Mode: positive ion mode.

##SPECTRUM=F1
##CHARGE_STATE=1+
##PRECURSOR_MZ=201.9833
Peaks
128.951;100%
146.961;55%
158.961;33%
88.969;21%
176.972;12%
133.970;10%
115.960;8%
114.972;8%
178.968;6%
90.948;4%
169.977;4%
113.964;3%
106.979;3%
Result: Likely inorganic or metal-containing ion. Confidence 0.80. Eluted at 232 s.

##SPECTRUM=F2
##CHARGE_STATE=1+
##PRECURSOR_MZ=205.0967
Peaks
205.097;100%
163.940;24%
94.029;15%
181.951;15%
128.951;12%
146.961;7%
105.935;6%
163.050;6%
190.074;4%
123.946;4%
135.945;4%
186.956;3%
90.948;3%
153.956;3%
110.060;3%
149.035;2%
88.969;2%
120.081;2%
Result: Tentative composition C11H13N2O2+. Eluted at 127 s.

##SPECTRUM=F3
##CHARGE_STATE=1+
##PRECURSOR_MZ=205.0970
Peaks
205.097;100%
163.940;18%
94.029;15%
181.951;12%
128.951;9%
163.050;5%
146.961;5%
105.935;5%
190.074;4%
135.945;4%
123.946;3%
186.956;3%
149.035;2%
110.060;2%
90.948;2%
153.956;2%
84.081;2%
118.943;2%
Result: Tentative composition C11H13N2O2+. Eluted at 153 s.

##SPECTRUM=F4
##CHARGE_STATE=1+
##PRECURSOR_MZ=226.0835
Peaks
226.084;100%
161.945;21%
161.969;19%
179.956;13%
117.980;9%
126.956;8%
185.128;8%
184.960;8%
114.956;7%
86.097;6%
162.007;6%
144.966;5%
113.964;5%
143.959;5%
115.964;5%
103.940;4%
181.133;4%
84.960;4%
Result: Low-mass fragments fit 86.097 C5H12N+. Commonly read as 86.097 (leucine or isoleucine immonium), though other structures fit. Eluted at 114 s.

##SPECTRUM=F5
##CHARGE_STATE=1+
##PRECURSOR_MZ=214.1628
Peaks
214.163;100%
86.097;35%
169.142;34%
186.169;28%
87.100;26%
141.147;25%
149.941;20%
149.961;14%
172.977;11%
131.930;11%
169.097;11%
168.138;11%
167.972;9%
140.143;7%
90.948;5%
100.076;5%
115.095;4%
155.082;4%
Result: Mass differences fit CO to 186.169, CH3NO to 169.142. Low-mass fragments fit 140.143 C9H18N+, 86.097 C5H12N+. Commonly read as 86.097 (leucine or isoleucine immonium), though other structures fit. Eluted at 118 s.

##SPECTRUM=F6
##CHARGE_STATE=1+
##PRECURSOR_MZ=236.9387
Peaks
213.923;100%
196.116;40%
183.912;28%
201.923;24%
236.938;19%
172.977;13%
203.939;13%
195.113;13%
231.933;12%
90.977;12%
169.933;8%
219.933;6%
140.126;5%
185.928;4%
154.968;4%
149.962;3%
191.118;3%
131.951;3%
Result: Likely inorganic or metal-containing ion. Confidence 0.80. Eluted at 182 s.

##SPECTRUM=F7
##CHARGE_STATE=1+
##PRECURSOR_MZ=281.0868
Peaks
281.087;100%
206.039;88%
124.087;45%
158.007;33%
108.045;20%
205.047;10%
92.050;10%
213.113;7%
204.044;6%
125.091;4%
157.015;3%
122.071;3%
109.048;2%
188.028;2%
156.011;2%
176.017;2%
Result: Low-mass fragments fit 124.087 C6H10N3+, 108.045 C6H6NO+, 92.050 C6H6N+. Eluted at 199 s.

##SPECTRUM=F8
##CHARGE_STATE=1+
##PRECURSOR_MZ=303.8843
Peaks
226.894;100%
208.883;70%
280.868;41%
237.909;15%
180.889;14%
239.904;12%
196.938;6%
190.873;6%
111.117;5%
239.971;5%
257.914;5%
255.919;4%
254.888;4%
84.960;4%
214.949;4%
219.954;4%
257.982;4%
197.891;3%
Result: Likely inorganic or metal-containing ion. Confidence 0.80. Eluted at 161 s.

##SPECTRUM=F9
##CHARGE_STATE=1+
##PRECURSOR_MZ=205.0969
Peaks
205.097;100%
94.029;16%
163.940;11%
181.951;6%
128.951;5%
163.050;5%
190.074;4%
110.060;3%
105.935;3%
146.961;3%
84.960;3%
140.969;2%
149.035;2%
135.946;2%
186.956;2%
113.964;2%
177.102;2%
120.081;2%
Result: Tentative composition C11H13N2O2+. Eluted at 231 s.

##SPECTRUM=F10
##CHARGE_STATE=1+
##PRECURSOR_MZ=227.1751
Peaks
86.097;100% [C5H12N+]
227.175;73% [C12H23N2O2+ (precursor)]
182.154;32% [C11H20NO+]
154.159;19% [C10H20N+]
199.181;18% [C11H23N2O+]
114.092;13% [C6H12NO+]
90.977;7%
86.061;4% [C4H8NO+]
181.133;3%
98.097;3%
153.139;2%
Result: [M+H]+ of C12H22N2O2; a weak lead is Cyclo(L-leucyl-leucyl), CC(C)CC1NC(=O)C(CC(C)C)NC1=O or something close to it. Class: Carboxylic acids and derivatives. Confidence 0.52. Eluted at 223 s.
Structure candidates for C12H22N2O2 [M+H]+, most likely first: Cyclo(L-leucyl-leucyl), CC(C)CC1NC(=O)C(CC(C)C)NC1=O, p=49% | Cyclo-(Leu-Ile), CCC(C)C1N=C(O)C(CC(C)C)N=C1O, p=4% | something else, p=47%

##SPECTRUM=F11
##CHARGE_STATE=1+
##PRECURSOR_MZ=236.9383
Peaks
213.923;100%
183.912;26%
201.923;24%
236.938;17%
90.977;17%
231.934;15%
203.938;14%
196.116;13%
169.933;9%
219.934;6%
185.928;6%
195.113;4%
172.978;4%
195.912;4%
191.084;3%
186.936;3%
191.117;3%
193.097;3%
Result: Likely inorganic or metal-containing ion. Confidence 0.80. Eluted at 111 s.

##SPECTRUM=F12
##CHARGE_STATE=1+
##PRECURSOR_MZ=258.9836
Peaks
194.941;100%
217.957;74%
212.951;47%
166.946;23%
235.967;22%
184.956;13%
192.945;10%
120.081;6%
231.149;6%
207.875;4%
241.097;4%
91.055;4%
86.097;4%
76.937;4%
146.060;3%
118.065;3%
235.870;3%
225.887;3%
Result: Likely inorganic or metal-containing ion. Confidence 0.80. Eluted at 179 s.

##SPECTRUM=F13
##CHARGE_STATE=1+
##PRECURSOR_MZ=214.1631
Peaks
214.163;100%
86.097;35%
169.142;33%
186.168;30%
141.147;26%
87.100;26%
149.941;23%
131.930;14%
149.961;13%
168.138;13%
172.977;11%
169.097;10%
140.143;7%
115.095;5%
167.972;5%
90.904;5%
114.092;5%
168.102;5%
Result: Mass differences fit CO to 186.168, CH3NO to 169.142. Low-mass fragments fit 140.143 C9H18N+, 86.097 C5H12N+. Commonly read as 86.097 (leucine or isoleucine immonium), though other structures fit. Eluted at 163 s.

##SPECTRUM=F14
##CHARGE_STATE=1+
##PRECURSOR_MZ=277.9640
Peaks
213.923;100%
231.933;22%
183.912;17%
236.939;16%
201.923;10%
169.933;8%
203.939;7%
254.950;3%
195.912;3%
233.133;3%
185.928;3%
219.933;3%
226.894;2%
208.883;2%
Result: Likely inorganic or metal-containing ion. Confidence 0.80. Eluted at 115 s.

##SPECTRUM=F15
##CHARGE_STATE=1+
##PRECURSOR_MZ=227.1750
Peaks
86.097;100% [C5H12N+]
227.175;71% [C12H23N2O2+ (precursor)]
182.154;32% [C11H20NO+]
154.159;19% [C10H20N+]
199.181;18% [C11H23N2O+]
114.092;14% [C6H12NO+]
90.977;5%
86.061;4%
181.133;3%
98.097;3%
Result: [M+H]+ of C12H22N2O2; a weak lead is Cyclo(L-leucyl-leucyl), CC(C)CC1NC(=O)C(CC(C)C)NC1=O or something close to it. Confidence 0.52. Eluted at 155 s.
Structure candidates for C12H22N2O2 [M+H]+, most likely first: Cyclo(L-leucyl-leucyl), CC(C)CC1NC(=O)C(CC(C)C)NC1=O, p=49% | Cyclo-(Leu-Ile), CCC(C)C1N=C(O)C(CC(C)C)N=C1O, p=4% | something else, p=47%

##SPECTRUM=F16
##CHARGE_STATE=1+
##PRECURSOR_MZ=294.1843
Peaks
276.175;100% [C20H22N+]
231.117;35% [C18H15+]
294.185;31% [C20H24NO+ (precursor)]
216.093;21% [C17H12+•]
191.086;11% [C15H11+]
205.101;9% [C16H13+]
84.081;8% [C5H10N+]
215.086;5%
117.070;3%
233.133;3%
229.101;2%
153.070;2%
Result: [M+H]+ of C20H23NO, probably E-10-Hydroxyamitriptyline, CN(C)CCC=C1c2ccccc2CC(O)c2ccccc21. Class: Dibenzocycloheptenes. Confidence 0.71. Eluted at 221 s.
Structure candidates for C20H23NO [M+H]+, most likely first: E-10-Hydroxyamitriptyline, CN(C)CCC=C1c2ccccc2CC(O)c2ccccc21, p=71% | CN(C)CCCC1(O)c2ccccc2C=Cc2ccccc21, p=5% | something else, p=24%

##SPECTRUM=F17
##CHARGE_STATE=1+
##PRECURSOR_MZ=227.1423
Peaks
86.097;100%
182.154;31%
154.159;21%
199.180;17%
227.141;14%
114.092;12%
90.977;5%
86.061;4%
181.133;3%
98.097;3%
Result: Low-mass fragments fit 154.159 C10H20N+. Eluted at 109 s.

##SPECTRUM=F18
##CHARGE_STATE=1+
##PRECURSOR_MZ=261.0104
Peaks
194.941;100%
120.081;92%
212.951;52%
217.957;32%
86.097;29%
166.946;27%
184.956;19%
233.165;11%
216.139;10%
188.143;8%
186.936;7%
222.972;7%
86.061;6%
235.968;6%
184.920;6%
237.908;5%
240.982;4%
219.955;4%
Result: Likely inorganic or metal-containing ion. Confidence 0.80. Eluted at 177 s.

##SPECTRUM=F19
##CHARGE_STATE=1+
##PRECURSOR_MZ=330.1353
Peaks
240.102;100% [C15H14NO2+]
286.144;97% [C17H20NO3+]
198.091;41% [C13H12NO+]
284.092;39% [C16H14NO4+]
330.134;31% [C18H20NO5+ (precursor)]
302.102;20% [C16H16NO5+]
313.131;11% [C18H19NO4+•]
265.903;10%
237.909;9%
298.108;7% [C17H16NO4+]
258.112;4% [C15H16NO3+]
90.977;2%
312.123;2%
307.838;2%
Result: Likely formula C18H19NO5 ([M+H]+, ion C18H20NO5+). Confidence 0.73. Eluted at 193 s.

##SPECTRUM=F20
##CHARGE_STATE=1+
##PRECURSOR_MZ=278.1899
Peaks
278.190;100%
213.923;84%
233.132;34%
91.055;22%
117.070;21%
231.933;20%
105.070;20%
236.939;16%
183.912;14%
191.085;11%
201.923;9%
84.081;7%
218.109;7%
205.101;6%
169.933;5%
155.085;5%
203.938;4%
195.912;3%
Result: Ion formula C20H24N+; adduct and structure open. Eluted at 138 s.

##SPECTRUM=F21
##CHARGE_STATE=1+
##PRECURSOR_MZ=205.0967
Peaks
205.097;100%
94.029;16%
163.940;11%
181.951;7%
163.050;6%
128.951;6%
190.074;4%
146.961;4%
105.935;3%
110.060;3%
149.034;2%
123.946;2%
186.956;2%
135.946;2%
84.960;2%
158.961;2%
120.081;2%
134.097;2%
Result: Tentative composition C11H13N2O2+. Eluted at 203 s.

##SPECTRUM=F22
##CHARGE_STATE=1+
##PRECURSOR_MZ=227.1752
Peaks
86.097;100% [C5H12N+]
227.175;70% [C12H23N2O2+ (precursor)]
182.154;33% [C11H20NO+]
154.159;19% [C10H20N+]
199.181;16% [C11H23N2O+]
114.092;14% [C6H12NO+]
86.061;4%
90.977;3%
98.097;3%
181.134;3%
Result: [M+H]+ of C12H22N2O2; a weak lead is Cyclo(L-leucyl-leucyl), CC(C)CC1NC(=O)C(CC(C)C)NC1=O or something close to it. Class: Carboxylic acids and derivatives. Confidence 0.52. Eluted at 99 s.
Structure candidates for C12H22N2O2 [M+H]+, most likely first: Cyclo(L-leucyl-leucyl), CC(C)CC1NC(=O)C(CC(C)C)NC1=O, p=49% | Cyclo-(Leu-Ile), CCC(C)C1N=C(O)C(CC(C)C)N=C1O, p=4% | something else, p=47%

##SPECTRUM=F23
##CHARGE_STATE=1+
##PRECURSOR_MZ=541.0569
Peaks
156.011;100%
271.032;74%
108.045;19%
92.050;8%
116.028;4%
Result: Possibly a dimer of the ion at 271.032. Low-mass fragments fit 108.045 C6H6NO+, 92.050 C6H6N+. Eluted at 210 s.

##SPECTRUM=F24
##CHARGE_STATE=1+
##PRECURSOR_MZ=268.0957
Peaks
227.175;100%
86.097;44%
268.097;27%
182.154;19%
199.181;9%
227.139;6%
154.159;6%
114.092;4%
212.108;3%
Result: Low-mass fragments fit 86.097 C5H12N+. Commonly read as 86.097 (leucine or isoleucine immonium), though other structures fit. Eluted at 196 s.

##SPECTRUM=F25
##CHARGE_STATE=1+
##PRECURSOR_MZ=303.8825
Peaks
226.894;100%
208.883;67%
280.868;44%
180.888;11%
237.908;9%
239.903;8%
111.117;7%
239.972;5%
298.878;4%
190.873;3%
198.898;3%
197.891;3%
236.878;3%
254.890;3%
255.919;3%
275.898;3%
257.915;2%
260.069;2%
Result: Likely inorganic or metal-containing ion. Confidence 0.80. Eluted at 117 s.

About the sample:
Acquired on: Q Exactive
Run type: pooled QC
Study: Altermonas Iron Limiting Media Metabolomic Profling
Keywords: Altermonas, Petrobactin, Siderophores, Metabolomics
